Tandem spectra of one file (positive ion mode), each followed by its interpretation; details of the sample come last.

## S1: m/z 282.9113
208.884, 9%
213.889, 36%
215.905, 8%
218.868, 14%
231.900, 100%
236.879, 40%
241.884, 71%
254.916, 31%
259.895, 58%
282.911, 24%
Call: Likely inorganic or metal-containing ion. Elutes at 10.9 min.

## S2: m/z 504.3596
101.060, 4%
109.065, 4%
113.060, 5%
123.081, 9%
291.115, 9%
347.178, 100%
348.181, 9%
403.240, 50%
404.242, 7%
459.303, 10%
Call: Mass differences fit C2H7N to 459.303. By mass alone: 123.081 C8H11O+, 113.060 C6H9O2+. Elutes at 8.8 min.

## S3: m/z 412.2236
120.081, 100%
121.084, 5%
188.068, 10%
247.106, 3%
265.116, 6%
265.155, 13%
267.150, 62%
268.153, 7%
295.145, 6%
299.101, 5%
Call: [M+H]+ of C23H29N3O4; probably Phe-Phe-Val, CC(C)C(NC(=O)C(Cc1ccccc1)NC(=O)C(N)Cc1ccccc1)C(=O)O or a near isomer. Class: Carboxylic acids and derivatives. Elutes at 3.7 min.
Candidates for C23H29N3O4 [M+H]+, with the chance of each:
- Phe-Phe-Val, CC(C)C(NC(=O)C(Cc1ccccc1)NC(=O)C(N)Cc1ccccc1)C(=O)O (73%)
- none of these (27%)

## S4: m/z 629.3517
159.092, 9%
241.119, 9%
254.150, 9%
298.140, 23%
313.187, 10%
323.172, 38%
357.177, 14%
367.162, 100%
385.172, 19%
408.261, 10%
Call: Tentative composition C28H49N6O10+. Elutes at 3.7 min.

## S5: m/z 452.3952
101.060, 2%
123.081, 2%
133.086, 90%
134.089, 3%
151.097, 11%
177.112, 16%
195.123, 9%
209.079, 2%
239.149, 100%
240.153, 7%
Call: Assigned ions: 239.149 C10H23O6+, 195.123 C8H19O5+, 151.097 C6H15O4+. Likely formula C24H50O6 ([M+NH4]+, ion C24H54NO6+). Class: Organooxygen compounds. Elutes at 8.3 min.
Candidates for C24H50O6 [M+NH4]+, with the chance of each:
- CCCCCCCCCCCCCCOCCOCCOCCOCCOCCO (30%)
- CCCCCCCCCCCCC(C)OCCOCCOCCOCCOCCO (in silico) (5%)
- none of these (65%)

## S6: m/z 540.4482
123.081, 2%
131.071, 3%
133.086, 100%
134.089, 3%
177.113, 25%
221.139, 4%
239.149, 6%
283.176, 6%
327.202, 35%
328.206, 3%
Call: Main product ions: 327.202 C14H31O8+, 283.176 C12H27O7+, 239.149 C10H23O6+. Tentatively CCCCCCCCCCCCCCOCCOCCOCCOCCOCCOCCOCCO or a related isomer (C28H58O8, [M+NH4]+). Class: Organooxygen compounds. Elutes at 8.2 min.
Candidates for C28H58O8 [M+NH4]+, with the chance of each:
- CCCCCCCCCCCCCCOCCOCCOCCOCCOCCOCCOCCO (51%)
- CCCCCCCCCCCCC(C)OCCOCCOCCOCCOCCOCCOCCO (in silico) (3%)
- none of these (46%)

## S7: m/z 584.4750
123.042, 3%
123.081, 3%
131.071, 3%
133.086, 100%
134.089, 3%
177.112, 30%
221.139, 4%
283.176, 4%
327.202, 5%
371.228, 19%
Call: Fragment formulas: 371.228 C16H35O9+, 327.202 C14H31O8+, 177.112 C8H17O4+, 133.086 C6H13O3+. Tentative composition C30H66NO9+. Class: Organooxygen compounds. Elutes at 8.2 min.
Candidates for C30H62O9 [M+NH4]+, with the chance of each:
- CCCCCCCCCCCCCCOCCOCCOCCOCCOCCOCCOCCOCCO (47%)
- none of these (53%)

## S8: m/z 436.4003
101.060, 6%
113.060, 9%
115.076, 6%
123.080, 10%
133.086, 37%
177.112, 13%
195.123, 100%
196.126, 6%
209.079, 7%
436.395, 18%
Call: Tentatively 2-[2-[2-(2-hexadecoxyethoxy)ethoxy]ethoxy]ethanol, CCCCCCCCCCCCCCCCOCCOCCOCCOCCO or a related isomer (C24H50O5, [M+NH4]+). Class: Organooxygen compounds. Elutes at 8.3 min.
Candidates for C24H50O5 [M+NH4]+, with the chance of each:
- 2-[2-[2-(2-hexadecoxyethoxy)ethoxy]ethoxy]ethanol, CCCCCCCCCCCCCCCCOCCOCCOCCOCCO (68%)
- none of these (32%)

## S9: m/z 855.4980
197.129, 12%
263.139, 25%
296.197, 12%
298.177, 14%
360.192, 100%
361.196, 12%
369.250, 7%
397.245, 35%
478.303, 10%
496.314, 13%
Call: Peaks explained: 296.197 C15H26N3O3+, 263.139 C14H19N2O3+, 197.129 C10H17N2O2+. Tentatively CC(C)C(NC(=O)C(NC(=O)C1CCCN1C(=O)C(N)C(C)O)C(C)C)C(=O)NC(C(=O)N1CCCC1C(=O)N1CCCC1C(=O)NC(Cc1ccccc1)C(=O)O)C(C)C or a related isomer (C43H66N8O10, [M+H]+). Class: Polypeptides. Elutes at 3.8 min.
Candidates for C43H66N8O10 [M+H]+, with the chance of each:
- CC(C)C(NC(=O)C(NC(=O)C1CCCN1C(=O)C(N)C(C)O)C(C)C)C(=O)NC(C(=O)N1CCCC1C(=O)N1CCCC1C(=O)NC(Cc1ccccc1)C(=O)O)C(C)C (63%)
- none of these (37%)

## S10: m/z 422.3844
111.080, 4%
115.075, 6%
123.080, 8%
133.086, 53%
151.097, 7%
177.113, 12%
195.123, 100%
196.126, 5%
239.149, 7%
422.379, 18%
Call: Likely formula C23H48O5 ([M+NH4]+, ion C23H52NO5+). Elutes at 8.1 min.
Candidates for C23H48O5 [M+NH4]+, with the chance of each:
- 2-[2-[2-(2-pentadecoxyethoxy)ethoxy]ethoxy]ethanol, CCCCCCCCCCCCCCCOCCOCCOCCOCCO (48%)
- none of these (52%)

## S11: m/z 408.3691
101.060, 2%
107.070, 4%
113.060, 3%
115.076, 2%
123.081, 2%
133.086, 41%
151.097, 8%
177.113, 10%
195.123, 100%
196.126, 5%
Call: Tentatively 2-[2-[2-(2-tetradecoxyethoxy)ethoxy]ethoxy]ethanol, CCCCCCCCCCCCCCOCCOCCOCCOCCO or a related isomer (C22H46O5, [M+NH4]+). Class: Organooxygen compounds. Elutes at 8.3 min.
Candidates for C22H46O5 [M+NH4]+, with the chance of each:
- 2-[2-[2-(2-tetradecoxyethoxy)ethoxy]ethoxy]ethanol, CCCCCCCCCCCCCCOCCOCCOCCOCCO (69%)
- none of these (31%)

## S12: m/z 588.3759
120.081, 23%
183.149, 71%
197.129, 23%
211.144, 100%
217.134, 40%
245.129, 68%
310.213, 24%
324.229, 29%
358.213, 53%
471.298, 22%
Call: Tentatively CCC(C)C(NC(=O)C1CCCN1C(=O)C(N)Cc1ccccc1)C(=O)NC(CC(C)C)C(=O)NC(C(=O)O)C(C)C or a related isomer (C31H49N5O6, [M+H]+). Class: Polypeptides. Elutes at 4.0 min.
Candidates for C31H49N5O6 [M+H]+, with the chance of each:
- CCC(C)C(NC(=O)C(NC(=O)C1CCCN1C(=O)C(N)Cc1ccccc1)C(C)CC)C(=O)NC(C(=O)O)C(C)C (15%)
- CCC(C)C(NC(=O)C1CCCN1C(=O)C(N)Cc1ccccc1)C(=O)NC(CC(C)C)C(=O)NC(C(=O)O)C(C)C (4%)
- none of these (81%)

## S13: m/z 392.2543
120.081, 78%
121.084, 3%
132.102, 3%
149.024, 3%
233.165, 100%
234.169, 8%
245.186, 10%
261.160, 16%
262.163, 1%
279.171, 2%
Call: Tentatively Phe-Leu-Leu, CC(C)CC(NC(=O)C(CC(C)C)NC(=O)C(N)Cc1ccccc1)C(=O)O or a related isomer (C21H33N3O4, [M+H]+). Class: Polypeptides. Elutes at 4.0 min.
Candidates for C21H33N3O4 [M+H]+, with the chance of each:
- Phe-Leu-Leu, CC(C)CC(NC(=O)C(CC(C)C)NC(=O)C(N)Cc1ccccc1)C(=O)O (34%)
- Phe-Leu-Ile, CCC(C)C(NC(=O)C(CC(C)C)NC(=O)C(N)Cc1ccccc1)C(=O)O (14%)
- Phe-Ile-Leu, CCC(C)C(NC(=O)C(N)Cc1ccccc1)C(=O)NC(CC(C)C)C(=O)O (8%)
- Phe-Ile-Ile, CCC(C)C(NC(=O)C(NC(=O)C(N)Cc1ccccc1)C(C)CC)C(=O)O (5%)
- none of these (39%)

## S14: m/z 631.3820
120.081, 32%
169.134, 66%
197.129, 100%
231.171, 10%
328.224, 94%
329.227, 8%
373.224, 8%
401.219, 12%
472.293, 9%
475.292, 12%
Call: Tentative composition C32H51N6O7+. This scan alone may not settle the call. Elutes at 3.9 min.

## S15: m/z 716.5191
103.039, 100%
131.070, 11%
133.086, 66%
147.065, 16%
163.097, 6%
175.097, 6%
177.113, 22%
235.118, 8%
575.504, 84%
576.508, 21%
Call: Tentative composition C35H74NO13+. This scan alone may not settle the call. Elutes at 7.9 min.
Candidates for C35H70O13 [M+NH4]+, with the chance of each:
- CCCCCCCCCCCCCOCCOCCOCCOCCOCCOCCOCCOCCOCCOCCOCC(=O)O (21%)
- none of these (79%)

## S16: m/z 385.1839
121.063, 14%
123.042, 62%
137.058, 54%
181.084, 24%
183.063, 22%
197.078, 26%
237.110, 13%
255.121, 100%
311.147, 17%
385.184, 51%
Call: Peaks explained: 255.121 C11H20NaO5+, 197.078 C8H14NaO4+, 183.063 C7H12NaO4+, 181.084 C8H14NaO3+, 137.058 C6H10NaO2+, 123.042 C5H8NaO2+. Tentative composition C17H30NaO8+. Elutes at 10.7 min.

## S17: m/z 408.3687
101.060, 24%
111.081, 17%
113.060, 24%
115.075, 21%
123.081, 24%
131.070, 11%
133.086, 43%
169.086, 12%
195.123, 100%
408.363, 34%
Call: Tentatively 2-[2-[2-(2-tetradecoxyethoxy)ethoxy]ethoxy]ethanol, CCCCCCCCCCCCCCOCCOCCOCCOCCO or a related isomer (C22H46O5, [M+NH4]+). Elutes at 7.8 min.
Candidates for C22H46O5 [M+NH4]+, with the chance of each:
- 2-[2-[2-(2-tetradecoxyethoxy)ethoxy]ethoxy]ethanol, CCCCCCCCCCCCCCOCCOCCOCCOCCO (66%)
- none of these (34%)

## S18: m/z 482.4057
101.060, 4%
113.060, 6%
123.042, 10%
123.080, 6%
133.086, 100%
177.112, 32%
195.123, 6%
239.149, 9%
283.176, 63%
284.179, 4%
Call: Fragments: 283.176 C12H27O7+, 239.149 C10H23O6+. Likely formula C25H52O7 ([M+NH4]+, ion C25H56NO7+). Class: Organooxygen compounds. Elutes at 8.1 min.
Candidates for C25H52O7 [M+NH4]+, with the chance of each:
- CCCCCCCCCCCCCOCCOCCOCCOCCOCCOCCO (24%)
- CCCCCCCCCCCC(C)OCCOCCOCCOCCOCCOCCO (in silico) (8%)
- none of these (68%)

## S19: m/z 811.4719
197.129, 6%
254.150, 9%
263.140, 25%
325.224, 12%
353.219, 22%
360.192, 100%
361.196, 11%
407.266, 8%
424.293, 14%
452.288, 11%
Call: Tentative composition C41H63N8O9+. Elutes at 3.8 min.

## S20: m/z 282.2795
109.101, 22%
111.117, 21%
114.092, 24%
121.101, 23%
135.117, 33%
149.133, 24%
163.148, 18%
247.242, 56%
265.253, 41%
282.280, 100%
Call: Mass differences fit NH3 to 265.253, H2O + NH3 to 247.242. Main product ions: 265.253 C18H33O+, 247.242 C18H31+, 149.133 C11H17+, 135.117 C10H15+, 121.101 C9H13+, 114.092 C6H12NO+. A weak lead: FA 18:1 amide, C18H35NO, [M+H]+. Elutes at 8.2 min.

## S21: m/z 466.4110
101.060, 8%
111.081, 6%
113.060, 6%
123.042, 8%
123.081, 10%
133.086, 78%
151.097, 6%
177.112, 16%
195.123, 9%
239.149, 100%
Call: Peaks explained: 239.149 C10H23O6+, 195.123 C8H19O5+, 123.081 C8H11O+. Tentative composition C25H56NO6+. Elutes at 8.1 min.
Candidates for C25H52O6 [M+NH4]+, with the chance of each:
- CCCCCCCCCCCCCCCOCCOCCOCCOCCOCCO (22%)
- CCCCCCCCCCCCCC(C)OCCOCCOCCOCCOCCO (in silico) (3%)
- none of these (75%)

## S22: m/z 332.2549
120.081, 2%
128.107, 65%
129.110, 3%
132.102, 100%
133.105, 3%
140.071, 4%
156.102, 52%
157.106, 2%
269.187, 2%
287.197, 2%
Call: Main product ions: 156.102 C8H14NO2+, 132.102 C6H14NO2+, 128.107 C7H14NO+. Likely formula C16H30N2O4 ([M+NH4]+, ion C16H34N3O4+). Class: Carboxylic acids and derivatives. Elutes at 3.6 min.

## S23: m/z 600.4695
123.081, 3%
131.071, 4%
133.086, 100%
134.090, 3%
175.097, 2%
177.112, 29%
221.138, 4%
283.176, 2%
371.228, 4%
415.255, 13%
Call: [M+NH4]+ of C30H62O10; probably Polidocanol, CCCCCCCCCCCCOCCOCCOCCOCCOCCOCCOCCOCCOCCO or a near isomer. Class: Organooxygen compounds. Elutes at 7.7 min.
Candidates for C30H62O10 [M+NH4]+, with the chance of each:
- Polidocanol, CCCCCCCCCCCCOCCOCCOCCOCCOCCOCCOCCOCCOCCO (76%)
- none of these (24%)

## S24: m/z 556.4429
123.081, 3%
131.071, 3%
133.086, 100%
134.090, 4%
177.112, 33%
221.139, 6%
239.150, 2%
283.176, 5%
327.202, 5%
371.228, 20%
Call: Tentatively Octaethylene glycol monododecyl ether, CCCCCCCCCCCCOCCOCCOCCOCCOCCOCCOCCOCCO or a related isomer (C28H58O9, [M+NH4]+). Class: Organooxygen compounds. Elutes at 7.8 min.
Candidates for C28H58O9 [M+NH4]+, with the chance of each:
- Octaethylene glycol monododecyl ether, CCCCCCCCCCCCOCCOCCOCCOCCOCCOCCOCCOCCO (68%)
- none of these (32%)

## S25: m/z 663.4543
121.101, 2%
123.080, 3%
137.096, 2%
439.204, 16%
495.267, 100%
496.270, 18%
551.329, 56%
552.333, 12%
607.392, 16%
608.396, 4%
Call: Mass differences fit C4H8 to 607.392. [M+H]+ of C42H63O4P, probably Tris(2,4-di-tert-butylphenyl)phosphate, CC(C)(C)c1ccc(OP(=O)(Oc2ccc(C(C)(C)C)cc2C(C)(C)C)Oc2ccc(C(C)(C)C)cc2C(C)(C)C)c(C(C)(C)C)c1. Class: Organic phosphoric acids and derivatives. Elutes at 8.6 min.
Candidates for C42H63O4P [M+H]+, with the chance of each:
- Tris(2,4-di-tert-butylphenyl)phosphate, CC(C)(C)c1ccc(OP(=O)(Oc2ccc(C(C)(C)C)cc2C(C)(C)C)Oc2ccc(C(C)(C)C)cc2C(C)(C)C)c(C(C)(C)C)c1 (83%)
- none of these (17%)

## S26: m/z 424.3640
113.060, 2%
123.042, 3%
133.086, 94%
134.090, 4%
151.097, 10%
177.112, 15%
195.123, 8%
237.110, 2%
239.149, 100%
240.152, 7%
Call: [M+NH4]+ of C22H46O6; probably Laureth-5, CCCCCCCCCCCCOCCOCCOCCOCCOCCO or a near isomer. Class: Organooxygen compounds. Elutes at 7.8 min.
Candidates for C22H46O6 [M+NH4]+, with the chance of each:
- Laureth-5, CCCCCCCCCCCCOCCOCCOCCOCCOCCO (44%)
- CCCCCCCCCCC(C)OCCOCCOCCOCCOCCO (17%)
- CCCCCCCCCC(CC)OCCOCCOCCOCCOCCO (4%)
- CCCCCCCC(CCCC)OCCOCCOCCOCCOCCO (3%)
- none of these (32%)

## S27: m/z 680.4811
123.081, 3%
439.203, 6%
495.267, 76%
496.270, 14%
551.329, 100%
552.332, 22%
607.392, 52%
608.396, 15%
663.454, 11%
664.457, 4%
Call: Mass differences fit NH3 to 663.454. [M+NH4]+ of C42H63O4P, probably Tris(2,4-di-tert-butylphenyl)phosphate, CC(C)(C)c1ccc(OP(=O)(Oc2ccc(C(C)(C)C)cc2C(C)(C)C)Oc2ccc(C(C)(C)C)cc2C(C)(C)C)c(C(C)(C)C)c1. Class: Organic phosphoric acids and derivatives. Elutes at 8.6 min.
Candidates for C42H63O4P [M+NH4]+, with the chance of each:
- Tris(2,4-di-tert-butylphenyl)phosphate, CC(C)(C)c1ccc(OP(=O)(Oc2ccc(C(C)(C)C)cc2C(C)(C)C)Oc2ccc(C(C)(C)C)cc2C(C)(C)C)c(C(C)(C)C)c1 (80%)
- none of these (20%)

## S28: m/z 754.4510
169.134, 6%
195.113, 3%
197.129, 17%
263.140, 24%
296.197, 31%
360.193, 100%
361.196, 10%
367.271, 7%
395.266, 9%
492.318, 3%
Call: Likely formula C39H59N7O8 ([M+H]+, ion C39H60N7O8+). Class: Polypeptides. Elutes at 3.7 min.
Candidates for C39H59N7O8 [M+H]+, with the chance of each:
- CC(C)C(N)C(=O)N1CCCC1C(=O)NC(C(=O)NC(C(=O)N1CCCC1C(=O)N1CCCC1C(=O)NC(Cc1ccccc1)C(=O)O)C(C)C)C(C)C (in silico) (12%)
- none of these (88%)

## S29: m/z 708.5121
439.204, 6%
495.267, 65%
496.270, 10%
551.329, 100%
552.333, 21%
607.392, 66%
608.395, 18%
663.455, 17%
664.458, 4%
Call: Mass differences fit C2H7N to 663.455. Tentative formulas, best first: C44H71NO4P+ (70% of fragment height). Elutes at 8.7 min.

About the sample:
Organism or sample type: Rhodococcus sp. OK270
Mass spectrometer: Q Exactive
Sample: strain: Rhodococcus sp. OK270; material: culture supernatant; method: C18 reverse phase, positive mode, Q Exactive; medium: R2A; extract: methanol-water (1:1)
Data set: Populus trees 153 microbial isolates
Repository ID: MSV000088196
